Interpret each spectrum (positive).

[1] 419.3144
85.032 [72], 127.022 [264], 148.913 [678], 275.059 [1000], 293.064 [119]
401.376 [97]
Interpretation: Best ion formula, uncertain: C26H43O4+. This scan alone may not settle the call. Some main peaks are unassigned, so the spectrum may be mixed. RT 2526 s.

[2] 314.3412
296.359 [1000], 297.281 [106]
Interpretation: Best ion formula, uncertain: C20H44NO+. This scan alone may not settle the call. Some main peaks are unassigned, so the spectrum may be mixed. RT 2556 s.

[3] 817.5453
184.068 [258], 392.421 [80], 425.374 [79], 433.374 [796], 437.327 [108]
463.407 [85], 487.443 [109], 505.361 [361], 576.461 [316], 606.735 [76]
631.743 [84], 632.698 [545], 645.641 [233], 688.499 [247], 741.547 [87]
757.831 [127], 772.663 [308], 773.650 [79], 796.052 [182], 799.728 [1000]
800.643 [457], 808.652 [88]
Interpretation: Best ion formula, uncertain: C46H78N2O8P+. This scan alone may not settle the call. RT 2565 s.

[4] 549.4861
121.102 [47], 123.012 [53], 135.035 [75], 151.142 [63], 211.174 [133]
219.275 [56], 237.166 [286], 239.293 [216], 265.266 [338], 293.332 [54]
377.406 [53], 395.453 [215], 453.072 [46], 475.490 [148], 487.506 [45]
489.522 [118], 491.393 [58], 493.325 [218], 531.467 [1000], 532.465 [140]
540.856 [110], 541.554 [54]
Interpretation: Best ion formula, uncertain: C35H65O4+. This scan alone may not settle the call. RT 2549 s.

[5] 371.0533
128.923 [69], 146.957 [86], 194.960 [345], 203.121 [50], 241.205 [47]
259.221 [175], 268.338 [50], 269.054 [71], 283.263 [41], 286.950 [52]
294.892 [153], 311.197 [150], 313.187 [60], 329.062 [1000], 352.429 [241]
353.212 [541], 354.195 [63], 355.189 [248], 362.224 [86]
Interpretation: Reads as metal adduct ion. This scan alone may not settle the call. RT 2532 s.

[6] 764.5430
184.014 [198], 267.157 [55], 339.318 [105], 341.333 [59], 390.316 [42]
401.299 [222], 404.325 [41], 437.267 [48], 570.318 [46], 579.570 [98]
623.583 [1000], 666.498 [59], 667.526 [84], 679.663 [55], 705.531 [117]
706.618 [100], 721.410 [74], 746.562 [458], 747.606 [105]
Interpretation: Best ion formula, uncertain: C40H79NO10P+. RT 2552 s.
Peak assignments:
  390.316 C28H40N+
  437.267 C21H42O7P+
  579.570 C38H75O3+
  667.526 C36H76O8P+

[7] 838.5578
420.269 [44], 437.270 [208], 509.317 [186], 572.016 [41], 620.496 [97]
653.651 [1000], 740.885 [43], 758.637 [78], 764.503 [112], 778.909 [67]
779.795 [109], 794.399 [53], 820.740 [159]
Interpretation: Best ion formula, uncertain: C46H81NO10P+. Some main peaks are unassigned, so the spectrum may be mixed. RT 2548 s.

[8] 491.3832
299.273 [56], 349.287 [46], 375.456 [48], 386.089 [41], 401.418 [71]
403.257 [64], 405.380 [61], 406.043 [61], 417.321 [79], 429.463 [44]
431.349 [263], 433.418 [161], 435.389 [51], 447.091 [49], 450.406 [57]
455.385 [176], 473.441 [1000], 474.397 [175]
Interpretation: Best ion formula, uncertain: C29H51N2O4+. This scan alone may not settle the call. RT 2522 s.

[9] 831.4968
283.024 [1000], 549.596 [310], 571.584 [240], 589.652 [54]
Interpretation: Likely the lipid PI 32:1 (C41H77O13P, [M+Na]+). RT 2567 s.

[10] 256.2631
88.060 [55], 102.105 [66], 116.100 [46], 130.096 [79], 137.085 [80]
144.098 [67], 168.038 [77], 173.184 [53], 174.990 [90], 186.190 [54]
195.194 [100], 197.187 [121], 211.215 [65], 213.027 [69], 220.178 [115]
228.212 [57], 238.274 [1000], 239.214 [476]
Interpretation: Best ion formula, uncertain: C16H34NO+. Some main peaks are unassigned, so the spectrum may be mixed. RT 2562 s.

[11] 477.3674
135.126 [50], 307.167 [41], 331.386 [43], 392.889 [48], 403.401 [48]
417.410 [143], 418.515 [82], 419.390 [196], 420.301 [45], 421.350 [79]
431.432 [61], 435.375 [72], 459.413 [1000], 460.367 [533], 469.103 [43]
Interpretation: Best ion formula, uncertain: C28H49N2O4+. This scan alone may not settle the call. RT 2540 s.

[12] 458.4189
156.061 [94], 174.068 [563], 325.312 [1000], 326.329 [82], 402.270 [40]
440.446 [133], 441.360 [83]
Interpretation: Ion formula C27H56NO4+; adduct and structure open. This scan alone may not settle the call. RT 2515 s.

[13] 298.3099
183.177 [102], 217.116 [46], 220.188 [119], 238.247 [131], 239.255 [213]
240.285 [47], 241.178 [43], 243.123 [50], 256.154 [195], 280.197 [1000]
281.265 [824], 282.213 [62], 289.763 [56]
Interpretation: Best ion formula, uncertain: C19H40NO+. Some main peaks are unassigned, so the spectrum may be mixed. RT 2553 s.

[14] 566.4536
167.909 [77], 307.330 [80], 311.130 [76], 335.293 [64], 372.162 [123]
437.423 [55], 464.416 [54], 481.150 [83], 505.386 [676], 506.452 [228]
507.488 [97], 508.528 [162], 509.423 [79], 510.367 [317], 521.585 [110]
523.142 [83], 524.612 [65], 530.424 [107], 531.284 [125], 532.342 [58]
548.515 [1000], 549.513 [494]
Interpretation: Ion formula C30H65NO6P+; adduct and structure open. This scan alone may not settle the call. Some main peaks are unassigned, so the spectrum may be mixed. RT 2519 s.

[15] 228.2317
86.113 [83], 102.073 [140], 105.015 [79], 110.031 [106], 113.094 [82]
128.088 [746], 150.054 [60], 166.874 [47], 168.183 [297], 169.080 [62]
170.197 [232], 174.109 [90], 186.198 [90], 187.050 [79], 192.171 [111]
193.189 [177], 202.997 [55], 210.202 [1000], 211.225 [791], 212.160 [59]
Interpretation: Best ion formula, uncertain: C14H30NO+. This scan alone may not settle the call. Some main peaks are unassigned, so the spectrum may be mixed. RT 2568 s.

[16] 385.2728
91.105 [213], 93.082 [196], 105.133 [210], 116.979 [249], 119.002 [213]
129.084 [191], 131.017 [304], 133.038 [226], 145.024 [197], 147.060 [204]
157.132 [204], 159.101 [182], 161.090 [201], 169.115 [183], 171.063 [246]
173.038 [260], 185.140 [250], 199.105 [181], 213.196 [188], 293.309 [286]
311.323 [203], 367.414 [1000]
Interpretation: Ion formula C25H37O3+; adduct and structure open. This scan alone may not settle the call. Some main peaks are unassigned, so the spectrum may be mixed. RT 2531 s.

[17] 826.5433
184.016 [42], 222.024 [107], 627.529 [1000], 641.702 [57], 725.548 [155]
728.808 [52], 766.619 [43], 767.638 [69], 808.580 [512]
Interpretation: Best ion formula, uncertain: C41H81NO13P+. This ion alone may not settle the call. RT 2558 s.

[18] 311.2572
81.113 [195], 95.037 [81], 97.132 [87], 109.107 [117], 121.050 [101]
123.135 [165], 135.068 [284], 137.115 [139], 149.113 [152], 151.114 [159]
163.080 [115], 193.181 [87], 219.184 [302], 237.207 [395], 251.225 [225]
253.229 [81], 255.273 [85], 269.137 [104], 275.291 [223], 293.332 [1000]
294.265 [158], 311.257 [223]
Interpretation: Ion formula C19H35O3+; adduct and structure open. This scan alone may not settle the call. Some main peaks are unassigned, so the spectrum may be mixed. RT 2545 s.

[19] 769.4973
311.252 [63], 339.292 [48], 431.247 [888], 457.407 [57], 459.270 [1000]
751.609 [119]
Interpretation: Best ion formula, uncertain: C40H75NaO10P+. This ion alone may not settle the call. Some main peaks are unassigned, so the spectrum may be mixed. RT 2510 s.

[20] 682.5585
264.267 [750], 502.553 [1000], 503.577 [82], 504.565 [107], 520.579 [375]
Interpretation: Best ion formula, uncertain: C40H76NO7+. RT 2544 s.

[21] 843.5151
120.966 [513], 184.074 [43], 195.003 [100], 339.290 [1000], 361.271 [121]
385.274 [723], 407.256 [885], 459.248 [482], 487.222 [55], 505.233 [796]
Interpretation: Best ion formula, uncertain: C46H77NaO10P+. RT 2512 s.
Peak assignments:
  195.003 C3H9NaO6P+
  339.290 C21H39O3+
  361.271 C21H38NaO3+
  385.274 C25H37O3+
  459.248 C21H41NaO7P+
  487.222 C25H37NaO6P+
  505.233 C25H39NaO7P+

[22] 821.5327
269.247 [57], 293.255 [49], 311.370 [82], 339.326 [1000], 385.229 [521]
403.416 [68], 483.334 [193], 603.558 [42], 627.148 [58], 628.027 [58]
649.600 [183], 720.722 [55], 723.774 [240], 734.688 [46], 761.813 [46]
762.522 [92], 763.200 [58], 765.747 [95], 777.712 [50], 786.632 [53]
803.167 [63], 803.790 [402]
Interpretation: Likely formula C46H77O10P ([M+H]+, ion C46H78O10P+). Class: Glycerophospholipids. This scan alone may not settle the call. RT 2516 s.
Peak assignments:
  269.247 C17H33O2+
  339.326 C22H43O2+
  483.334 C27H47O7+

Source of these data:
Species: Homo sapiens
Instrument: LTQ Orbitrap Velos
Run details: time: 7 hours; treatment: MERS-CoV delta16 mutant infection; material: Calu-3 2B4 cells; method: lipidomics, positive mode
Study: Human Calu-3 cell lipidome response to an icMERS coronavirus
